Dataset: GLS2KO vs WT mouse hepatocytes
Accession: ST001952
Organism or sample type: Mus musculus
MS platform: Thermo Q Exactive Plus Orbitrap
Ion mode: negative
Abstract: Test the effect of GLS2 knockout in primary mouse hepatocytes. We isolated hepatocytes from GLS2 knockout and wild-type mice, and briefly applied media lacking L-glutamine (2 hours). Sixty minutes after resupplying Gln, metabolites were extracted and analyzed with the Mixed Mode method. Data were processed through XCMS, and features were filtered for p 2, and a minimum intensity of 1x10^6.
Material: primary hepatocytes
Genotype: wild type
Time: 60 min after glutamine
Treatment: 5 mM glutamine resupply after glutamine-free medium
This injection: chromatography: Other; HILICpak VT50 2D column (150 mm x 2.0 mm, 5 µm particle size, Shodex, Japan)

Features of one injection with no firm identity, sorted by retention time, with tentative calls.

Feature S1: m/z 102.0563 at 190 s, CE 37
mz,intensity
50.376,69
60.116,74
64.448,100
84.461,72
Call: Ion formula C4H8NO2-; adduct and structure open. This scan alone may not settle the call. Some main peaks are unassigned, so the spectrum may be mixed.

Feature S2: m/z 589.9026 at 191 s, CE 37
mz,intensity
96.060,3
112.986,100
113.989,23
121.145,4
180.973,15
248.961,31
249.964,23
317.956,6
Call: Likely inorganic or metal-containing ion. Confidence 0.80.

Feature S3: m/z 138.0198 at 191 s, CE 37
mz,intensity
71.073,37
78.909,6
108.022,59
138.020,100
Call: Ion C6H4NO3-, likely [M-H]- of C6H5NO3; structure open.
